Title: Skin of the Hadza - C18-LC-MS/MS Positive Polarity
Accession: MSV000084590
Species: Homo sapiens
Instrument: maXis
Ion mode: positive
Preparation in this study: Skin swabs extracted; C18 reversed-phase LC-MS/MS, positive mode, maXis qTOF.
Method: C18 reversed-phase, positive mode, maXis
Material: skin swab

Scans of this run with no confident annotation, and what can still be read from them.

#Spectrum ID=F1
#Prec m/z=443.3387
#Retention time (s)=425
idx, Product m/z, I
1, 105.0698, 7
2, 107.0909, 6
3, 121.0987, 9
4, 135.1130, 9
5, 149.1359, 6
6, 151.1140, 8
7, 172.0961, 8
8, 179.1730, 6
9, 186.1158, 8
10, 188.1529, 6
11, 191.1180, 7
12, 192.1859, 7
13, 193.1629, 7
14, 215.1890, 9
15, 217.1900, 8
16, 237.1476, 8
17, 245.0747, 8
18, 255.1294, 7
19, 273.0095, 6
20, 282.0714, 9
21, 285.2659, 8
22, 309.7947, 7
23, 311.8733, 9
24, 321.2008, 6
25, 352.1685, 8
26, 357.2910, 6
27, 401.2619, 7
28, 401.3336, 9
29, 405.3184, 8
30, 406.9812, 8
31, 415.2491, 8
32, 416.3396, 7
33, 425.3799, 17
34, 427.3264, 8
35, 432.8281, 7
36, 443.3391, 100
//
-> Tentative composition C23H48NaO6+. Another ion of the same compound would help confirm this.

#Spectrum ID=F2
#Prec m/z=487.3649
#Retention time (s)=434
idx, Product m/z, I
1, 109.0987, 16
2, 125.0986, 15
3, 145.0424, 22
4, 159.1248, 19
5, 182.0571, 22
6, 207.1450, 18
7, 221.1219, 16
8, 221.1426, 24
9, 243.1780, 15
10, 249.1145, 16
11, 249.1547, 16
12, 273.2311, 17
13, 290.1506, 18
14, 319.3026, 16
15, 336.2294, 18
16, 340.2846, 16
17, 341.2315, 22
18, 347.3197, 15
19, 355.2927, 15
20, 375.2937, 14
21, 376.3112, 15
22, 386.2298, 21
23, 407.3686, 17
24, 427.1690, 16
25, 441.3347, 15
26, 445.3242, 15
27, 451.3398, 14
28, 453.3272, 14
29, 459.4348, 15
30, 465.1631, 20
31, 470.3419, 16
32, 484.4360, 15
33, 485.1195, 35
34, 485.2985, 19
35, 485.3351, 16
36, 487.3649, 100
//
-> Tentative composition C25H52NaO7+. Another ion of the same compound would help confirm this. Much of the strong signal is not assigned to this ion.

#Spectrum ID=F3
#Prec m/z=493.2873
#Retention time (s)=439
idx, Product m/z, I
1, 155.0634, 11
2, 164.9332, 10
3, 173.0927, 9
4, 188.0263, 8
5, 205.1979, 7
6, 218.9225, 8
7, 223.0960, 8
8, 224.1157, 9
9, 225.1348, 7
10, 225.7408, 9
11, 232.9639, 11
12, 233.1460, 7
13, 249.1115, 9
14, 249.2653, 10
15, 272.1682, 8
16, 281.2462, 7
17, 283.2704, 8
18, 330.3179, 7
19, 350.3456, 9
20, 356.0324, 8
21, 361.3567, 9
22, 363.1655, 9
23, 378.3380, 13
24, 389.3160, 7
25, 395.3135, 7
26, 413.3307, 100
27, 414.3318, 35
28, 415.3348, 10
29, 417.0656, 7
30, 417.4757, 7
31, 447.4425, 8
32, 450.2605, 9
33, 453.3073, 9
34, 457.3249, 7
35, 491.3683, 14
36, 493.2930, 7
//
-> Precursor loses SO3 to 413.3307.

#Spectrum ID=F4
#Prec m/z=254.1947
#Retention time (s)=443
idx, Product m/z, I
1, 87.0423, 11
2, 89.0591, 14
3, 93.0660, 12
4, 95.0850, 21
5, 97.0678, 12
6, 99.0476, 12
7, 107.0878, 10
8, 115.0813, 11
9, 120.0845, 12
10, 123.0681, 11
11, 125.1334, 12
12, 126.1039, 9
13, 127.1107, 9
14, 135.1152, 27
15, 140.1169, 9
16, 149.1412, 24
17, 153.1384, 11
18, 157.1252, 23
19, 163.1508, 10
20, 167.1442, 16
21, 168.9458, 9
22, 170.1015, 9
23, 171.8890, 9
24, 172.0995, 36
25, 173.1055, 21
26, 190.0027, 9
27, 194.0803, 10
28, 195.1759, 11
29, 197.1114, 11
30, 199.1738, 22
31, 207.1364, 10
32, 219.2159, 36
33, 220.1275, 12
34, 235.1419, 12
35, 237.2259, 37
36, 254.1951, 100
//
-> Fragments with one fitting formula: 149.1412 C5H17N4O+, 125.1334 C9H17+.

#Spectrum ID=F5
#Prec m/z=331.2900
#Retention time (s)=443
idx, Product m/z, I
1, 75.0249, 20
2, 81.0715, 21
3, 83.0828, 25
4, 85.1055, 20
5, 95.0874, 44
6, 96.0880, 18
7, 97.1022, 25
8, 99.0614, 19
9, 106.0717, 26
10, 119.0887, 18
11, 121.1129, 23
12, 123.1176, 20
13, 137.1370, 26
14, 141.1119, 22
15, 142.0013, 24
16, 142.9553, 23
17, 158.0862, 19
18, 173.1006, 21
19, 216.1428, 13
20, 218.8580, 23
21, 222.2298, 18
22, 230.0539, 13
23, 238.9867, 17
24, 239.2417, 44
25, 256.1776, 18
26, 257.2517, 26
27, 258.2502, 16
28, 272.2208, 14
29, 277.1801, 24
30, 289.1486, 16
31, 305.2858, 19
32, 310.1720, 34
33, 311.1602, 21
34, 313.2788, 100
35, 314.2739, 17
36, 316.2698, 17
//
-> Precursor loses H2O to 313.2788. Fragments with one fitting formula: 123.1176 C9H15+, 97.1022 C7H13+, 81.0715 C6H9+.

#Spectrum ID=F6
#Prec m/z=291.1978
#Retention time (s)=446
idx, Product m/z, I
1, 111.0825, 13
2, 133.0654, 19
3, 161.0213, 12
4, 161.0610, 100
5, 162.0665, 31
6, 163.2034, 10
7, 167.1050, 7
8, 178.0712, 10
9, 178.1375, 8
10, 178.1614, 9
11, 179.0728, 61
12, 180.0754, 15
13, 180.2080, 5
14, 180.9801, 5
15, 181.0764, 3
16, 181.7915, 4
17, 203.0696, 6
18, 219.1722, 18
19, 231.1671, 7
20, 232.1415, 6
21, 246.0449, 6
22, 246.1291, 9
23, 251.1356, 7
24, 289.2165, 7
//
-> Ion formula C18H27O3+; adduct and structure open. This scan alone may not settle the call.

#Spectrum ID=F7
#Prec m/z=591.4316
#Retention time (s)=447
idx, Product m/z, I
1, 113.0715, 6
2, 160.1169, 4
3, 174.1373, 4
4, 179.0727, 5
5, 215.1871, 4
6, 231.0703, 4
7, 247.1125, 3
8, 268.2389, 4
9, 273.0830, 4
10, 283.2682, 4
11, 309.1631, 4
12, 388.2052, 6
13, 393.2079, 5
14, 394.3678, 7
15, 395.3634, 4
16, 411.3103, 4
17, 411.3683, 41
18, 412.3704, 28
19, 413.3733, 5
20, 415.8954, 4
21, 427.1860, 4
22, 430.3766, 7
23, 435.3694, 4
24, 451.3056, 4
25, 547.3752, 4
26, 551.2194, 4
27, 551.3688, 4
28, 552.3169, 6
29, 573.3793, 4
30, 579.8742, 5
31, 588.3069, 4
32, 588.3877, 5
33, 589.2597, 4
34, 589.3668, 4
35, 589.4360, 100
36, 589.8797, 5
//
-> Tentative composition C35H59O7+. This scan alone may not settle the call.

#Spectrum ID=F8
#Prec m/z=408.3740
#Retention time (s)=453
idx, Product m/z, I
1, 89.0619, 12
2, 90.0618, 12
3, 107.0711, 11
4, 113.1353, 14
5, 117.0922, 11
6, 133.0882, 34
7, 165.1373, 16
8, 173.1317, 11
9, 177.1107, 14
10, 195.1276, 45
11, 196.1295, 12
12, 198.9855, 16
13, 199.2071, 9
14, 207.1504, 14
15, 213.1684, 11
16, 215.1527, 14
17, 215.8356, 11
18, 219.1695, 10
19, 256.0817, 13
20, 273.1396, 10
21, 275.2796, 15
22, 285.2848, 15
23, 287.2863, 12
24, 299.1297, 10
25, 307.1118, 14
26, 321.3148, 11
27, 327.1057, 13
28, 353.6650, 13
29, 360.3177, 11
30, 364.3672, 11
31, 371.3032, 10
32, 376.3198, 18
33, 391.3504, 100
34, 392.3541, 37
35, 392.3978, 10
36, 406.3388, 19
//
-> Fragments with one fitting formula: 117.0922 C6H13O2+, 107.0711 C4H11O3+.

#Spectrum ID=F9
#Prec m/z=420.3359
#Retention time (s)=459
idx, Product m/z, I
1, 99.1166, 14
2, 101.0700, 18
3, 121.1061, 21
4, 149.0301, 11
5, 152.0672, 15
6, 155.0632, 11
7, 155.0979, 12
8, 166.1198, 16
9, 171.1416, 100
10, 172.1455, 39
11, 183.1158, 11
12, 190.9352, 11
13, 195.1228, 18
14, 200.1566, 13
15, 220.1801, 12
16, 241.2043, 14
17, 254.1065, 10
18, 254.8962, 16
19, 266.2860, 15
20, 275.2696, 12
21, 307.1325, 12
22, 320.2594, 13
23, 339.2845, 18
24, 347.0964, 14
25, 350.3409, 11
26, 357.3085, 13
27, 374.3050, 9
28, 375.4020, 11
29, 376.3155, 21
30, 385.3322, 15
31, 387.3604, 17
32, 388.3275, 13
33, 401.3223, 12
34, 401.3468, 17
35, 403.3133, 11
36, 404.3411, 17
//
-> Tentative composition C22H46NO6+. This scan alone may not settle the call. Much of the strong signal is not assigned to this ion.

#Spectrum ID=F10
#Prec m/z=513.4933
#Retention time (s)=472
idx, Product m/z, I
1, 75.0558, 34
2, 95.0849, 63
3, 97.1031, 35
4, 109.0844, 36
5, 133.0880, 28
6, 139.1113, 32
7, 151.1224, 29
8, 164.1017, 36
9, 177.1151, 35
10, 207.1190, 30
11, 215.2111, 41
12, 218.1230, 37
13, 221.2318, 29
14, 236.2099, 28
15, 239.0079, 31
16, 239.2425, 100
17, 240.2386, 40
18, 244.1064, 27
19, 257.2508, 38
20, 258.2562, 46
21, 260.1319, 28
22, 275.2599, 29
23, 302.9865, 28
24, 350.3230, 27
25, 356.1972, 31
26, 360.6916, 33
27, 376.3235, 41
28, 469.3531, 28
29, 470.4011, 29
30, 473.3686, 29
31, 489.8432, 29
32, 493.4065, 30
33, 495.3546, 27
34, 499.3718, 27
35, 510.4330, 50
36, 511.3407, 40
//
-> Tentative composition C32H65O4+. This scan alone may not settle the call. Much of the strong signal is not assigned to this ion.

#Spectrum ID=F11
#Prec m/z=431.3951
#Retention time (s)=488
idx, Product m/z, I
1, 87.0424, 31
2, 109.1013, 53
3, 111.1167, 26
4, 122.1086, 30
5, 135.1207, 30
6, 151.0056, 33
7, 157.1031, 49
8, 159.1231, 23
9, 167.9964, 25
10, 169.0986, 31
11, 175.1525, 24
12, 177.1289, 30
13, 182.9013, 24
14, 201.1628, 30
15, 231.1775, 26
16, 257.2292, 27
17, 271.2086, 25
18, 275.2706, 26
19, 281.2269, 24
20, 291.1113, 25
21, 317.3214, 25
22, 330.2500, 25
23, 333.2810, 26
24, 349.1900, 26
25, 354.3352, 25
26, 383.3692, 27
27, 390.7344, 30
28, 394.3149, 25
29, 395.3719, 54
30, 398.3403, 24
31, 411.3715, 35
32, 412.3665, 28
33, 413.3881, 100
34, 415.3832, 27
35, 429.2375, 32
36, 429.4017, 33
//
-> Precursor loses 2 H2O to 395.3719. Fragments with one fitting formula: 111.1167 C8H15+, 109.1013 C8H13+.

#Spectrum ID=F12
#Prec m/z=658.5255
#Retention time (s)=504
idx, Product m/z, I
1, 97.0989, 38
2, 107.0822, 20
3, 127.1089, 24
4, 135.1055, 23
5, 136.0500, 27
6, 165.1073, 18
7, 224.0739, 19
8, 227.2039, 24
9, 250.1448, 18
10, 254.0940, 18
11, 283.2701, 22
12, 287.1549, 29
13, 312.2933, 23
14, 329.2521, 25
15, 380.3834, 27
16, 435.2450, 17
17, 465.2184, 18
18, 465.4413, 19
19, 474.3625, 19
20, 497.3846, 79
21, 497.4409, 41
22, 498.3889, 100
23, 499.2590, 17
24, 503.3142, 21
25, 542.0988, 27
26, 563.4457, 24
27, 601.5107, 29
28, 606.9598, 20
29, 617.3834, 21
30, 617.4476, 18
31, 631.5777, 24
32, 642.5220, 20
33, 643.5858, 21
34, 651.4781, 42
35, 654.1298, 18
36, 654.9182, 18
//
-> Tentative composition C37H72NO8+. Much of the strong signal is not assigned to this ion.

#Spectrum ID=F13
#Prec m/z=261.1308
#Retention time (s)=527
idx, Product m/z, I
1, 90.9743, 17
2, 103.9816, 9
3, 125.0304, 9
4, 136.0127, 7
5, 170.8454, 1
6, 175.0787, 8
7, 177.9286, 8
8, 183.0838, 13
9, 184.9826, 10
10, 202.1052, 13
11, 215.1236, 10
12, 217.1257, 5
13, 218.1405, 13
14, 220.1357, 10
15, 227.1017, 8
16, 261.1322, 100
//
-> Precursor loses CH2O2 to 215.1236, C6H6 to 183.0838.

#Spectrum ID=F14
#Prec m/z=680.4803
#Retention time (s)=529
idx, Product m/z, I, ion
1, 160.0447, 13, 
2, 172.0976, 13, 
3, 220.2068, 14, C15H26N+
4, 249.0734, 15, 
5, 251.0441, 12, 
6, 271.1124, 13, 
7, 281.1222, 16, 
8, 303.1382, 12, 
9, 315.1347, 15, 
10, 323.3117, 13, 
11, 327.0729, 18, 
12, 328.0802, 26, 
13, 353.1110, 13, 
14, 383.1426, 38, C22H24O4P+
15, 384.1431, 12, 
16, 409.2762, 12, 
17, 439.2081, 45, C26H32O4P+
18, 440.2072, 17, 
19, 481.3678, 13, 
20, 495.2659, 43, C30H40O4P+
21, 513.1472, 13, 
22, 551.3264, 25, C34H48O4P+
23, 552.3345, 18, 
24, 553.3301, 16, 
25, 599.9408, 13, 
26, 607.3885, 36, C38H56O4P+ (loss of C4H11N)
27, 608.3971, 25, 
28, 628.9215, 16, 
29, 645.5031, 12, 
30, 663.4526, 100, C42H64O4P+ (loss of NH3)
31, 663.8208, 12, 
32, 664.4584, 49, 
33, 665.4573, 24, 
34, 666.8465, 14, 
35, 677.4526, 13, 
36, 678.4521, 14, 
//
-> Likely Tris(2,4-di-tert-butylphenyl)phosphate, CC(C)(C)c1ccc(OP(=O)(Oc2ccc(C(C)(C)C)cc2C(C)(C)C)Oc2ccc(C(C)(C)C)cc2C(C)(C)C)c(C(C)(C)C)c1 (C42H63O4P, [M+NH4]+).
Ranked candidates for C42H63O4P [M+NH4]+: Tris(2,4-di-tert-butylphenyl)phosphate, CC(C)(C)c1ccc(OP(=O)(Oc2ccc(C(C)(C)C)cc2C(C)(C)C)Oc2ccc(C(C)(C)C)cc2C(C)(C)C)c(C(C)(C)C)c1 (79%); not listed (21%)

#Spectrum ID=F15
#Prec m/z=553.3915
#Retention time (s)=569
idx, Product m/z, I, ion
1, 133.9987, 2, 
2, 155.0592, 2, 
3, 171.1344, 2, 
4, 177.1238, 3, 
5, 186.1261, 2, 
6, 216.9259, 2, 
7, 218.9171, 2, 
8, 226.9530, 3, 
9, 227.2013, 2, C14H27O2+
10, 263.2023, 2, C17H27O2+
11, 263.2650, 3, 
12, 268.1164, 2, 
13, 282.8959, 2, 
14, 299.3433, 2, 
15, 313.1810, 30, C15H30NaO3S+
16, 314.1871, 6, 
17, 325.9025, 2, 
18, 331.1493, 2, 
19, 350.2597, 2, 
20, 372.0123, 2, 
21, 398.7437, 2, 
22, 407.1444, 2, 
23, 420.4254, 2, 
24, 429.2934, 2, 
25, 482.0631, 2, 
26, 485.8639, 2, 
27, 489.4641, 2, 
28, 497.0101, 2, 
29, 506.9255, 2, 
30, 539.4135, 2, 
31, 550.6362, 3, 
32, 550.8745, 2, 
33, 551.2889, 2, 
34, 551.3699, 2, 
35, 551.6235, 4, 
36, 553.3917, 100, C30H58NaO5S+ precursor
//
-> Tentatively CCCCCCCCCCCCOC(=O)CCSCCC(=O)OCCCCCCC(O)CCCCC or a related isomer (C30H58O5S, [M+Na]+). Another ion of the same compound would help confirm this.

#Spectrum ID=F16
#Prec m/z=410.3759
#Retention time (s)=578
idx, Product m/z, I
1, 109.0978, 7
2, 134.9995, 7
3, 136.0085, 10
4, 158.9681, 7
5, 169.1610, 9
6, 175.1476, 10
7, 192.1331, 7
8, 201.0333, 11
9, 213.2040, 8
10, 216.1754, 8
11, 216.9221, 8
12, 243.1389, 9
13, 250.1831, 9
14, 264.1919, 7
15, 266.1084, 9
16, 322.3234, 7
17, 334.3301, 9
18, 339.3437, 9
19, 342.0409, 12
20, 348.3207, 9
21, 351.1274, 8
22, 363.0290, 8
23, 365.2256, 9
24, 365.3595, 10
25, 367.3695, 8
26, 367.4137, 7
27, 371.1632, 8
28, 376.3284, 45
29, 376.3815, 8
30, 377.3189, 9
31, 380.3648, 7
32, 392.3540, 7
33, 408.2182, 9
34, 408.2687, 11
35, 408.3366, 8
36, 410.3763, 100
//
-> Precursor loses CH2O to 380.3648, HNCO to 367.3695.

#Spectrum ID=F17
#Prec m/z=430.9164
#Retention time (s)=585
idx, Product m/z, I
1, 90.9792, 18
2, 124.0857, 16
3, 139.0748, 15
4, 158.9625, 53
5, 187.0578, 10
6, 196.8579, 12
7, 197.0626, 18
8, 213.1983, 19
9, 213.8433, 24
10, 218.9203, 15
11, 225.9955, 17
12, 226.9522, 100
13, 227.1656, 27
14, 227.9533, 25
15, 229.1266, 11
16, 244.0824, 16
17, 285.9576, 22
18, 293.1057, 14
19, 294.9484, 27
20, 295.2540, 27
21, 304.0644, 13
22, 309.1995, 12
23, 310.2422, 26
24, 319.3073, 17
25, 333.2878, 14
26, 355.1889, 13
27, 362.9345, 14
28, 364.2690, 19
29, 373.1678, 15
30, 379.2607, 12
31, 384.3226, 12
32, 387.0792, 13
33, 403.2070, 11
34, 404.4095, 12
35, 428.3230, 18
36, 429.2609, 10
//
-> Reads as inorganic or metal-containing ion. This scan alone may not settle the call.

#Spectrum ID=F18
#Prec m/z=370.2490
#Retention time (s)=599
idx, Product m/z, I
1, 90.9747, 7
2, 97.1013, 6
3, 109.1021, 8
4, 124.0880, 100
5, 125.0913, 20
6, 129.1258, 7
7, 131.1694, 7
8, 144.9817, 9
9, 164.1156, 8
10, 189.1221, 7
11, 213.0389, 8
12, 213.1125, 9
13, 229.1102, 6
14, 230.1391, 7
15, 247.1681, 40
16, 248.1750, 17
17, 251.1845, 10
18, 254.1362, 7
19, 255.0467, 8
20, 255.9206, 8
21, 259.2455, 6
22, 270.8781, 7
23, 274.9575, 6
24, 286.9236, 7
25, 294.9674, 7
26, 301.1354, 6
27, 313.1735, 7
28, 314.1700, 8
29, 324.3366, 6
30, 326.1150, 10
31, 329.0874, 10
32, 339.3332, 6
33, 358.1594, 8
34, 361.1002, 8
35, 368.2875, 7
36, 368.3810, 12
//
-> Fragments with one fitting formula: 109.1021 C8H13+, 97.1013 C7H13+.
